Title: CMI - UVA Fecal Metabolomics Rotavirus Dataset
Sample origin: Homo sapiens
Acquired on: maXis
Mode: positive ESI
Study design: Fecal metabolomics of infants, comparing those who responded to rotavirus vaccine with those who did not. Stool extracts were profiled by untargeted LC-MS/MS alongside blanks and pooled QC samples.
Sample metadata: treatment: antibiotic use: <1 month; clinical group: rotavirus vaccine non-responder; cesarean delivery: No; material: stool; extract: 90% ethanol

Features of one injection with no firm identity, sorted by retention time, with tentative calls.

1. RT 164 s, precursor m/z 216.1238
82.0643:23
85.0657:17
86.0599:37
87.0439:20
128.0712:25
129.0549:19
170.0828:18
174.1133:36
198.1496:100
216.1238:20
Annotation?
Losses from the precursor: C2H2O to 174.1133, C2H6O to 170.0828. Likely formula C10H17NO4 ([M+H]+, ion C10H18NO4+). A better scan would help confirm this. (p = 0.71).
Possible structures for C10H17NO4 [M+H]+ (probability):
  Dihydrokainic acid, CC(C)C1CNC(C(=O)O)C1CC(=O)O 11%
  none of these 89%

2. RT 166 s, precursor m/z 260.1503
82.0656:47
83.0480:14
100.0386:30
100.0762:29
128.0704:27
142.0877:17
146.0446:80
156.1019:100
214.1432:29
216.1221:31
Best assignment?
Losses from the precursor: CH2O2 to 214.1432. Peaks explained: 156.1019 C8H14NO2+, 146.0446 C5H8NO4+, 82.0656 C5H8N+. Likely formula C12H21NO5 ([M+H]+, ion C12H22NO5+). Class: Carboxylic acids and derivatives. (p = 0.79).
Possible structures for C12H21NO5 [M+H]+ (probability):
  COC(=O)C1CC(O)C(NC(=O)OC(C)(C)C)C1 21%
  COC(=O)C1CC(O)CCN1C(=O)OC(C)(C)C 4%
  none of these 75%

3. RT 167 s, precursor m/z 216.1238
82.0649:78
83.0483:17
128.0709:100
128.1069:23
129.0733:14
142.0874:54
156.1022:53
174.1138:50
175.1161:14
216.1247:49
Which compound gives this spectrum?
Losses from the precursor: C2H2O to 174.1138, C2H4O2 to 156.1022. Likely formula C10H17NO4 ([M+H]+, ion C10H18NO4+). A better scan would help confirm this. (p = 0.79)

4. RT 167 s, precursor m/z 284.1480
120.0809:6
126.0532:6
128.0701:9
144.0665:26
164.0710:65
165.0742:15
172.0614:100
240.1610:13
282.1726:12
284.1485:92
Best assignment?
Fragments with one fitting formula: 120.0809 C8H10N+.

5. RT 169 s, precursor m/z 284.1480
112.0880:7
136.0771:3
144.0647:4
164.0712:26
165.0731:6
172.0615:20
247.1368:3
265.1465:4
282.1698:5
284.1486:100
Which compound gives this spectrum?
No confident match or formula.

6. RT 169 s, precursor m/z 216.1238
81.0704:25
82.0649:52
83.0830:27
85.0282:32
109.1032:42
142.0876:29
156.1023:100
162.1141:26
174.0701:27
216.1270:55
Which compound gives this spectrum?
Losses from the precursor: C2H4O2 to 156.1023. Fragments with one fitting formula: 156.1023 C8H14NO2+, 85.0282 C4H5O2+, 82.0649 C5H8N+, 81.0704 C6H9+.

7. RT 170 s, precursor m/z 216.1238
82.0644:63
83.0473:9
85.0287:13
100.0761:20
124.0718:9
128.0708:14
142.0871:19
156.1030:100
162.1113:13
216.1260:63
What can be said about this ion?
Losses from the precursor: C2H4O2 to 156.1030. Fragments with one fitting formula: 142.0871 C7H12NO2+, 128.0708 C6H10NO2+, 100.0761 C5H10NO+, 85.0287 C4H5O2+.

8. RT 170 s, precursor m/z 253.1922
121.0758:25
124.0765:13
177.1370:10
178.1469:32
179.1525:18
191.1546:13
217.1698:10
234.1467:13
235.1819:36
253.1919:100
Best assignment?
Losses from the precursor: H2O to 235.1819, 2 H2O to 217.1698. Ion formula probably C14H25N2O2+.

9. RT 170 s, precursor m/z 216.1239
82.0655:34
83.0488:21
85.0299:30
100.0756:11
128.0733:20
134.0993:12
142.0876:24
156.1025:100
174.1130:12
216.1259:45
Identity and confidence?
Losses from the precursor: C2H2O to 174.1130, C2H4O2 to 156.1025. Likely formula C10H17NO4 ([M+H]+, ion C10H18NO4+). Class: Carboxylic acids and derivatives. (p = 0.82)

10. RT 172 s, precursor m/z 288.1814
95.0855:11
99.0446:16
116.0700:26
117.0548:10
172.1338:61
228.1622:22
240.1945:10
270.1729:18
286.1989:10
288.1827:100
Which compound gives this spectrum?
Fragments with one fitting formula: 172.1338 C9H18NO2+, 117.0548 C5H9O3+, 116.0700 C5H10NO2+, 99.0446 C5H7O2+, 95.0855 C7H11+.

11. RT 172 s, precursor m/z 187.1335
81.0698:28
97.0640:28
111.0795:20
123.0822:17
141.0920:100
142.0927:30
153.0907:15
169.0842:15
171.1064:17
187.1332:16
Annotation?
Losses from the precursor: C2H6O to 141.0920. Likely formula C10H18O3 ([M+H]+, ion C10H19O3+). (p = 0.75)

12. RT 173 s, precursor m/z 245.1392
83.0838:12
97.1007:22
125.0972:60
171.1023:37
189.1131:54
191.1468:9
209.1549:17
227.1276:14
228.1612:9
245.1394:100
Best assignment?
Losses from the precursor: H2O to 227.1276. The ion is C12H21O5+. A better scan would help confirm this. (p = 0.95).
Possible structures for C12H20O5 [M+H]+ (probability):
  [(3R,5S)-2-acetyloxy-5-butan-2-yloxolan-3-yl] acetate, CCC(C)C1CC(OC(C)=O)C(OC(C)=O)O1 11%
  CCC1(C)OC(OC(C)=O)C(OC(C)=O)C1C 7%
  none of these 82%

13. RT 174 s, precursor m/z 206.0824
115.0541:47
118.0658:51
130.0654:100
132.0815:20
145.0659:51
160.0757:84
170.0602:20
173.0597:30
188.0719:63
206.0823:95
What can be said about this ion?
Losses from the precursor: H2O to 188.0719, 2 H2O to 170.0602, CH2O2 to 160.0757, C2H2O3 to 132.0815. [M+H]+ of C11H11NO3; a weak lead is Indolelactic acid, O=C(O)C(O)Cc1c[nH]c2ccccc12 or something close to it. Class: Indoles and derivatives. (p = 0.59).
Possible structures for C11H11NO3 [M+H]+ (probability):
  Indolelactic acid, O=C(O)C(O)Cc1c[nH]c2ccccc12 48%
  2-hydroxy-3-(1H-indol-7-yl)propanoic acid, O=C(O)C(O)Cc1cccc2cc[nH]c12 7%
  2-hydroxy-3-(1H-indol-6-yl)propanoic acid, O=C(O)C(O)Cc1ccc2cc[nH]c2c1 4%
  2-hydroxy-3-(1H-indol-4-yl)propanoic acid, O=C(O)C(O)Cc1cccc2[nH]ccc12 3%
  none of these 38%

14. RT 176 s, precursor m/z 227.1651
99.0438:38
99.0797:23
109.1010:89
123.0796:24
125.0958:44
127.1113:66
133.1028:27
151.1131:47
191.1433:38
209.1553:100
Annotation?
Losses from the precursor: H2O to 209.1553, 2 H2O to 191.1433. Likely formula C13H22O3 ([M+H]+, ion C13H23O3+). A better scan would help confirm this. (p = 0.90)

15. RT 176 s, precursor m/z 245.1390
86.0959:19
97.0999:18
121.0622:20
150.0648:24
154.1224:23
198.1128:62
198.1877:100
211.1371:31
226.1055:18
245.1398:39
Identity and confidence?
Fragments with one fitting formula: 86.0959 C5H12N+.

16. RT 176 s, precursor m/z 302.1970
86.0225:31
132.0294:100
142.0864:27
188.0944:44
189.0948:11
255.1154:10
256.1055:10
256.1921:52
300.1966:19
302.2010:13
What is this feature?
Losses from the precursor: CH2O2 to 256.1921. Likely formula C15H27NO5 ([M+H]+, ion C15H28NO5+). (p = 0.74)

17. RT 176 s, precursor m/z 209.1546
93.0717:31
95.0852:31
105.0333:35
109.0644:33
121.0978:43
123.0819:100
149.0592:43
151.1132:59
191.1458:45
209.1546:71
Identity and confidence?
Ion formula probably C13H21O2+.

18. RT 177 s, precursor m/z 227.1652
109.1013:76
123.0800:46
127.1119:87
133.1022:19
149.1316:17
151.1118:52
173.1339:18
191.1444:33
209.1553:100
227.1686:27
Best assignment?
Losses from the precursor: H2O to 209.1553, 2 H2O to 191.1444, 3 H2O to 173.1339. Likely formula C13H22O3 ([M+H]+, ion C13H23O3+). A better scan would help confirm this. (p = 0.88)

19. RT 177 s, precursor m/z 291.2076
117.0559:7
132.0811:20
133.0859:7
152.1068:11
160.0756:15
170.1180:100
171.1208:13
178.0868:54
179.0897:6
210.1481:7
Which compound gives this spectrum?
Ion formula probably C17H27N2O2+. (p = 0.81)

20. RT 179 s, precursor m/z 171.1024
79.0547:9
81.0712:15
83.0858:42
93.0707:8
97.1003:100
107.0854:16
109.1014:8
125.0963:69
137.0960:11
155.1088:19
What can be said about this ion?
Losses from the precursor: CH2O2 to 125.0963, CH2O2 + H2O to 107.0854. The ion is C9H15O3+. A better scan would help confirm this.

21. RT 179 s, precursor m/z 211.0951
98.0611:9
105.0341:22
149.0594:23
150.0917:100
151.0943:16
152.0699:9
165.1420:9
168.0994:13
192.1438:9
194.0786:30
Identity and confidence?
Ion formula probably C9H16NaO4+. A better scan would help confirm this. Some main peaks are unassigned, so the spectrum may be mixed.

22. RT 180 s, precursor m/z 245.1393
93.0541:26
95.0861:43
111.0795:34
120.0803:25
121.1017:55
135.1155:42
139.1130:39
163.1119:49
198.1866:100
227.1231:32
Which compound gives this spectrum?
Fragments with one fitting formula: 121.1017 C9H13+, 120.0803 C8H10N+, 95.0861 C7H11+, 93.0541 C3H9O3+.

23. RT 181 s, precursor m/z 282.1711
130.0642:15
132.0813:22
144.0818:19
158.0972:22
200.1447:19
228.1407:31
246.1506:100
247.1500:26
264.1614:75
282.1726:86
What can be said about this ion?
Losses from the precursor: 2 H2O to 246.1506. Fragments with one fitting formula: 132.0813 C9H10N+.

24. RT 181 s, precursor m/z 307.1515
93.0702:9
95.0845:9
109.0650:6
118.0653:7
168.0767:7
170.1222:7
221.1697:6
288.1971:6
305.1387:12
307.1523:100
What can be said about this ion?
Ion formula probably C15H24NaO5+. A better scan would help confirm this.

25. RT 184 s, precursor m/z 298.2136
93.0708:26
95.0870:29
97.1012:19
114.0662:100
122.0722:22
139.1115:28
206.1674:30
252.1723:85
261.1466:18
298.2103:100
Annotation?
Losses from the precursor: C2H6O to 252.1723. Fragments with one fitting formula: 114.0662 C4H8N3O+, 97.1012 C7H13+. Candidate ion formulas, none certain: C15H28N3O3+, score 0.46.

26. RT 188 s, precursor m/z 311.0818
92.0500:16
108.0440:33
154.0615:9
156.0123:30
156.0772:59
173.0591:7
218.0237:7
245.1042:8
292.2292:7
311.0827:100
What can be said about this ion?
Likely Sulfadimethoxine, COc1cc(NS(=O)(=O)c2ccc(N)cc2)nc(OC)n1 (C12H14N4O4S, [M+H]+). Class: Benzene and substituted derivatives. (p = 0.78).
Possible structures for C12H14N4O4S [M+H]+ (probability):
  Sulfadimethoxine, COc1cc(NS(=O)(=O)c2ccc(N)cc2)nc(OC)n1 78%
  sulphamoprine, COc1cc(OC)nc(NS(=O)(=O)c2ccc(N)cc2)n1 9%
  Sulfadoxine, COc1ncnc(NS(=O)(=O)c2ccc(N)cc2)c1OC 5%
  none of these 8%

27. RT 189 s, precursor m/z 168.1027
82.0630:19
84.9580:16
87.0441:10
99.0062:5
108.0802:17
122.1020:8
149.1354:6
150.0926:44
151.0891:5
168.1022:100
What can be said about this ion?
Losses from the precursor: H2O to 150.0926, C2H4O2 to 108.0802. Assigned ions: 108.0802 C7H10N+, 87.0441 C4H7O2+. Likely formula C9H13NO2 ([M+H]+, ion C9H14NO2+).

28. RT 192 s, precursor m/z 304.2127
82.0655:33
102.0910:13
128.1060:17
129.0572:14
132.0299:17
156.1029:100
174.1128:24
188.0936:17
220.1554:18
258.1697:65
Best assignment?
Losses from the precursor: C2H6O to 258.1697. Likely formula C15H29NO5 ([M+H]+, ion C15H30NO5+). Class: Carboxylic acids and derivatives. (p = 0.86)

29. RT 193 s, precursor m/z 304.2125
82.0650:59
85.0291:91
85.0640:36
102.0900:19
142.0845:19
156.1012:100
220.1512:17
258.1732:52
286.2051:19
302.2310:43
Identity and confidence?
Ion formula probably C15H30NO5+.

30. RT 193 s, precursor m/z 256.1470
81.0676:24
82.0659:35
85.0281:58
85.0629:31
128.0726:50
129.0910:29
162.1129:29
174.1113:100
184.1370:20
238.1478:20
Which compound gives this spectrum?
Fragments with one fitting formula: 82.0659 C5H8N+.

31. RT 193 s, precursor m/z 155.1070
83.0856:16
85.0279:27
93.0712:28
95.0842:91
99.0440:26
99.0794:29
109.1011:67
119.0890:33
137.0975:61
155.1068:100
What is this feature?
Losses from the precursor: CH2O2 to 109.1011, C4H8 to 99.0440. The ion is C9H15O2+. A better scan would help confirm this.

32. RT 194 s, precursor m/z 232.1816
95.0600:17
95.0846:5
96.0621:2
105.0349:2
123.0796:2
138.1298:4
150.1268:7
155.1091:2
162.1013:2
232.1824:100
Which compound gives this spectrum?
Ion formula probably C14H22N3+. A better scan would help confirm this.

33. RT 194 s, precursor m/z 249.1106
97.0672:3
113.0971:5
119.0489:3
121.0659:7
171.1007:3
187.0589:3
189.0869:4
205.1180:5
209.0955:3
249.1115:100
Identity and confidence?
Ion formula probably C12H18NaO4+. A better scan would help confirm this.

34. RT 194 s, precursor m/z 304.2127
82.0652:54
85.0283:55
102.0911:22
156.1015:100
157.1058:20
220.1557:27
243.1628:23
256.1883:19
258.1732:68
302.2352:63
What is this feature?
Likely formula C15H29NO5 ([M+H]+, ion C15H30NO5+). A better scan would help confirm this. (p = 0.73)
